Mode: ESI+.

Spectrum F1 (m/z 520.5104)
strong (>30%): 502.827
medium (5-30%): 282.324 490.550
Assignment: Composition C34H66NO2+; not identified further. This scan alone may not settle the call. Much of the strong signal is not assigned to this ion. RT 20.9 min.

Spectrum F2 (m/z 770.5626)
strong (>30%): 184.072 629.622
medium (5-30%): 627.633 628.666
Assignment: Tentative composition C43H79NO8P+. The selected precursor is its M+2 isotope peak. RT 21.2 min.

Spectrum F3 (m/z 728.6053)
strong (>30%): 364.322 [C23H42NO2+] 365.277 366.273 710.644
medium (5-30%): 363.305 [C27H39+] 548.536 [C40H68+•] 566.474 587.612 709.863
weak (<5%): 388.363 391.351
Assignment: Tentative composition C42H82NO8+. RT 21.2 min.

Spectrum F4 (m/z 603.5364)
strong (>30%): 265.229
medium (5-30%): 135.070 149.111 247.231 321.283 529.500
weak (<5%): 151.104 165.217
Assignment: Tentative composition C39H71O4+. Much of the strong signal is not assigned to this ion. RT 21.2 min.

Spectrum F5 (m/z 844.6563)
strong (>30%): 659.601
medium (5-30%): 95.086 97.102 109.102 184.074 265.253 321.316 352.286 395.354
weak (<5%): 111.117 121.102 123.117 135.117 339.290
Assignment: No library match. Formula: undetermined. Low-mass fragments fit 109.102 C8H13+, 97.102 C7H13+, 95.086 C7H11+. RT 20.9 min.

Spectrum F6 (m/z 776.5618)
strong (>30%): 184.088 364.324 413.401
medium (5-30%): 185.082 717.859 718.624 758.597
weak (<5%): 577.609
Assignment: Tentative composition C45H79NO7P+. RT 21.0 min.

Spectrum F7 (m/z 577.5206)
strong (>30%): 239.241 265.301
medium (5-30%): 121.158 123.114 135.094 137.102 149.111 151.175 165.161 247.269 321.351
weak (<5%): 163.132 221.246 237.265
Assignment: Tentative composition C37H69O4+. Much of the strong signal is not assigned to this ion. RT 21.0 min.

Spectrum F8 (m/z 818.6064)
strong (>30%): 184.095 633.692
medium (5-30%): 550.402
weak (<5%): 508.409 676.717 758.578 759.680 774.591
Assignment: Tentative composition C48H85NO7P+. This scan alone may not settle the call. RT 21.2 min.

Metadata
Organism or sample type: Homo sapiens
Mass spectrometer: LTQ Orbitrap Velos
Sample: time: 48 h; material: cells; strain: HEK293T
Dataset: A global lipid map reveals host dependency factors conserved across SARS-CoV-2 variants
